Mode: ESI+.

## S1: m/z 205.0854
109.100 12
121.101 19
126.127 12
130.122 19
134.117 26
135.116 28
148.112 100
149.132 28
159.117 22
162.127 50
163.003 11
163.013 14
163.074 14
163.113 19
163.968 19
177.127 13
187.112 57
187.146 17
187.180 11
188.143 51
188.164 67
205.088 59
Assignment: Tentative composition C12H13O3+. This spectrum alone may not be enough to confirm it. RT = 2848 s

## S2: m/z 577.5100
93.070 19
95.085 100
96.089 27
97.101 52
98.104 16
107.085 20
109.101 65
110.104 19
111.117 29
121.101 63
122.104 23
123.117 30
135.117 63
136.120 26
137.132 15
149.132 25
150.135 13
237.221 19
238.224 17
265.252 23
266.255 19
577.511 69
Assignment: By mass alone: 149.132 C11H17+, 137.132 C10H17+, 135.117 C10H15+, 123.117 C9H15+, 121.101 C9H13+, 111.117 C8H15+, 109.101 C8H13+, 107.085 C8H11+, 97.101 C7H13+, 95.085 C7H11+, 93.070 C7H9+. RT = 2851 s

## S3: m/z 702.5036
184.014 100
184.930 2
364.330 4
503.370 3
517.608 1
518.541 2
519.481 4
590.587 3
641.380 3
642.541 21
643.505 22 C37H72O6P+ (CHNO2 lost)
644.407 2
667.582 1
684.630 6
685.606 9
Assignment: Tentative composition C38H73NO8P+. Class: Glycerophospholipids. RT = 2883 s

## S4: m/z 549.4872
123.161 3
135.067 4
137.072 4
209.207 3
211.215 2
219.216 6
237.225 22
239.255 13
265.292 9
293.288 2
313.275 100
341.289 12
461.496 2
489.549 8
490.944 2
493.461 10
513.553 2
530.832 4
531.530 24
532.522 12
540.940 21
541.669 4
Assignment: The ion is C35H65O4+. A better scan would help confirm this. RT = 2887 s

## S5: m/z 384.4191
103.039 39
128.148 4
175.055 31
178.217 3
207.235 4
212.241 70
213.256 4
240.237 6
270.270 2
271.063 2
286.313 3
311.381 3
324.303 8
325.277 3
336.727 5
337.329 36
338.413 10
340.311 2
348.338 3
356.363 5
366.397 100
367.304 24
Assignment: Precursor loses CH2O2 to 338.413. By mass alone: 103.039 C4H7O3+. RT = 2890 s

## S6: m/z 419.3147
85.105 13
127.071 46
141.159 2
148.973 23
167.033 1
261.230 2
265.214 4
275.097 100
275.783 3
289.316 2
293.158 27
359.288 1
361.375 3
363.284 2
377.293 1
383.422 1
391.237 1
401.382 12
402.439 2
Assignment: The ion is C26H43O4+. A better scan would help confirm this. Much of the strong signal is not assigned to this ion. RT = 2916 s

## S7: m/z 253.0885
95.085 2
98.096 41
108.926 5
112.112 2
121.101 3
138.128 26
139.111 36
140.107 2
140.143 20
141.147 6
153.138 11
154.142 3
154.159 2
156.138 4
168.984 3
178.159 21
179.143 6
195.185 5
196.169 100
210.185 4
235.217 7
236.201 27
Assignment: By mass alone: 139.111 C9H15O+. RT = 2931 s

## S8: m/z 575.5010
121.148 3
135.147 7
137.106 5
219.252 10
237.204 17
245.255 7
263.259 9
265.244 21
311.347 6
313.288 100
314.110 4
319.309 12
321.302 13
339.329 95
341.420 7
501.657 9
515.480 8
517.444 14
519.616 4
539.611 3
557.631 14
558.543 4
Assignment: Tentative composition C37H67O4+. RT = 2957 s

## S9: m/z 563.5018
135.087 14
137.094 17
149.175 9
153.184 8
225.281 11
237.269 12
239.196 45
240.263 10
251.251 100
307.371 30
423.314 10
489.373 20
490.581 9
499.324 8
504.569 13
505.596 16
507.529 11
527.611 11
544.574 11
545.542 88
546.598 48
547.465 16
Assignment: The ion is C36H67O4+. A better scan would help confirm this. Much of the strong signal is not assigned to this ion. RT = 2972 s

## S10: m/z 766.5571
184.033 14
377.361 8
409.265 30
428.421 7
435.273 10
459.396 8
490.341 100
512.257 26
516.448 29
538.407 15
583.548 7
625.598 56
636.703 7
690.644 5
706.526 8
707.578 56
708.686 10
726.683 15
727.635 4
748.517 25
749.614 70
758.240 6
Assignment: Tentative composition C40H81NO10P+. RT = 2974 s

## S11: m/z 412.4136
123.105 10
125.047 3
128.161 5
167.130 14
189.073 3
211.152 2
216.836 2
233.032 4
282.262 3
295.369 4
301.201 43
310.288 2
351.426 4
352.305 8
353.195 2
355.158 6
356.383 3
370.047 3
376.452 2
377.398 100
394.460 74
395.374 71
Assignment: Tentative composition C26H54NO2+. Much of the strong signal is not assigned to this ion. RT = 2976 s

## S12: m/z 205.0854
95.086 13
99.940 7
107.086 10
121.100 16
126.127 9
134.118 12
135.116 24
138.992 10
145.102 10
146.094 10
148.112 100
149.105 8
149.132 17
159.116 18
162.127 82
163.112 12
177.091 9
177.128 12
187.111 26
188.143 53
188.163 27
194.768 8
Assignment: Tentative composition C12H13O3+. This spectrum alone may not be enough to confirm it. RT = 2981 s

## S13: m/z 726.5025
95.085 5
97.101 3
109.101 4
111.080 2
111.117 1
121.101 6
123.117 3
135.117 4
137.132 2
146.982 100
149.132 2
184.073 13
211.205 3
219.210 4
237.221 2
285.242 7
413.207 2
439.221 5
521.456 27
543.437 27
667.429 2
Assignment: Formula candidates: C38H74NNaO8P+ (score 0.50, explains 100%). Top candidate: [M+Na]+ of C38H74NO8P. If C38H74NNaO8P+: assigned ions: 543.437 C33H60NaO4+, 521.456 C33H61O4+, 439.221 C21H37NaO6P+, 285.242 C17H33O3+, 146.982 C2H5NaO4P+, 135.117 C10H15+, 121.101 C9H13+, 95.085 C7H11+. RT = 2988 s

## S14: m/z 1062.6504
900.600 13 C46H87NNaO14+
901.604 1
1062.652 100 precursor
Assignment: Likely formula C52H97NO19 ([M+Na]+, ion C52H97NNaO19+). RT = 2992 s

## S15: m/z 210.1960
96.081 8 C6H10N+
98.096 14 C6H12N+
100.112 4
113.107 8 C6H13N2+ (C6H11N lost)
128.071 2
136.112 5 C9H14N+ (C3H10N2 lost)
138.127 20 C9H16N+ (C3H8N2 lost)
148.112 6
149.120 8
150.091 6
150.128 6 C10H16N+ (C2H8N2 lost)
151.123 9 C9H15N2+ (C3H9N lost)
152.107 3
153.109 2
153.138 100 C9H17N2+ (C3H7N lost)
164.106 10
167.154 2
168.102 2
168.138 7
178.122 3
192.138 8
193.169 9 C12H21N2+ (NH3 lost)
Assignment: Likely formula C12H23N3 ([M+H]+, ion C12H24N3+). RT = 2993 s

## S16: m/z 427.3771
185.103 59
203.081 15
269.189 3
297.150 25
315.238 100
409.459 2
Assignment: The ion is C26H51O4+. A better scan would help confirm this. Much of the strong signal is not assigned to this ion. RT = 2995 s

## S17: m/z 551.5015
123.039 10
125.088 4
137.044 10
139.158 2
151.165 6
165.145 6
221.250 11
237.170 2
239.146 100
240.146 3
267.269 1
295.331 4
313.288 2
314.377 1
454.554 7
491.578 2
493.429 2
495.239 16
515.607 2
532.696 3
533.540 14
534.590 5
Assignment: The ion is C35H67O4+. A better scan would help confirm this. RT = 3025 s

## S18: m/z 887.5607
106.908 9
110.974 6
138.843 6
147.839 6
228.033 6
280.021 6
283.021 12 C8H12O9P+
317.066 7 C16H13O7+
345.280 18 C23H37O2+
457.167 6
483.449 6
499.018 6
569.267 6
571.508 9 C38H67O3+
614.040 7
627.533 100 C41H71O4+
795.102 6
799.597 7
Assignment: Likely the lipid PI 38:4 (C47H83O13P, [M+H]+). RT = 3038 s

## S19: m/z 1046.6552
509.147 1
527.157 1
884.607 14 C46H87NNaO13+
885.610 6
1046.657 100 precursor
Assignment: Tentatively iGb3Cer d18:1/16:0, CCCCCCCCCCCCCC=CC(O)C(COC1OC(CO)C(OC2OC(CO)C(O)C(OC3OC(CO)C(O)C(O)C3O)C2O)C(O)C1O)NC(=O)CCCCCCCCCCCCCCC or a related isomer (C52H97NO18, [M+Na]+). RT = 3062 s.
Candidates for C52H97NO18 [M+Na]+, with the chance of each: 0.11 CCCCCCCCCCCCCC=CC(O)C(COC1OC(CO)C(OC2OC(CO)C(OC3OC(CO)C(O)C(O)C3O)C(O)C2O)C(O)C1O)NC(=O)CCCCCCCCCCCCCCC; 0.07 iGb3Cer d18:1/16:0, CCCCCCCCCCCCCC=CC(O)C(COC1OC(CO)C(OC2OC(CO)C(O)C(OC3OC(CO)C(O)C(O)C3O)C2O)C(O)C1O)NC(=O)CCCCCCCCCCCCCCC; 0.82 not listed

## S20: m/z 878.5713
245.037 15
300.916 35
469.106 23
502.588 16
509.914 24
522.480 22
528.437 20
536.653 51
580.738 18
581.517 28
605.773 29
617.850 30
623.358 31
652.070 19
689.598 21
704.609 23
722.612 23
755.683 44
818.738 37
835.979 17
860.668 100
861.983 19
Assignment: Tentative composition C45H85NO13P+. Another ion of the same compound would help confirm this. Much of the strong signal is not assigned to this ion. RT = 3064 s

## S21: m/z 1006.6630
91.039 1
97.028 3
127.039 2
145.049 3
252.268 12 C17H34N+
253.272 2
256.263 3
264.268 100 C18H34N+
265.272 14
282.279 15 C18H36NO+
283.282 2
490.498 3
502.498 6 C34H64NO+
503.502 2
504.514 7 C34H66NO+
505.517 2
520.508 12
521.511 3
682.560 1
Assignment: Tentatively iGb3Cer d18:1/16:0, CCCCCCCCCCCCCC=CC(O)C(COC1OC(CO)C(OC2OC(CO)C(O)C(OC3OC(CO)C(O)C(O)C3O)C2O)C(O)C1O)NC(=O)CCCCCCCCCCCCCCC or a related isomer (C52H97NO18, [M+H-H2O]+). Class: Sphingolipids. RT = 3065 s.
Candidates for C52H97NO18 [M+H-H2O]+, with the chance of each: 0.24 CCCCCCCCCCCCCC=CC(O)C(COC1OC(CO)C(OC2OC(CO)C(OC3OC(CO)C(O)C(O)C3O)C(O)C2O)C(O)C1O)NC(=O)CCCCCCCCCCCCCCC; 0.06 iGb3Cer d18:1/16:0, CCCCCCCCCCCCCC=CC(O)C(COC1OC(CO)C(OC2OC(CO)C(O)C(OC3OC(CO)C(O)C(O)C3O)C2O)C(O)C1O)NC(=O)CCCCCCCCCCCCCCC; 0.04 CCCCCCCCCCCCCC=CC(O)C(COC1OC(COC2OC(COC3OC(CO)C(O)C(O)C3O)C(O)C(O)C2O)C(O)C(O)C1O)NC(=O)CCCCCCCCCCCCCCC; 0.66 not listed

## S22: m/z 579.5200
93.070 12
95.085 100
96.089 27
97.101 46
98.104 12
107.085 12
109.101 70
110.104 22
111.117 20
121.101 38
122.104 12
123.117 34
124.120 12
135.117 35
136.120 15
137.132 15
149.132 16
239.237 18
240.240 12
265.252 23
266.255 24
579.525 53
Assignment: By mass alone: 149.132 C11H17+, 137.132 C10H17+, 135.117 C10H15+, 123.117 C9H15+, 121.101 C9H13+, 111.117 C8H15+, 109.101 C8H13+, 107.085 C8H11+, 97.101 C7H13+, 95.085 C7H11+, 93.070 C7H9+. RT = 3076 s

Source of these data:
Organism: Homo sapiens
Mass spectrometer: LTQ Orbitrap Velos
Run details: treatment: icMERS-CoV infection; time: 0 h; extract: MPLEx chloroform/methanol, organic phase; material: primary human airway epithelial cells; method: lipidomics, positive mode, LTQ Orbitrap Velos, HSS T3 column
Data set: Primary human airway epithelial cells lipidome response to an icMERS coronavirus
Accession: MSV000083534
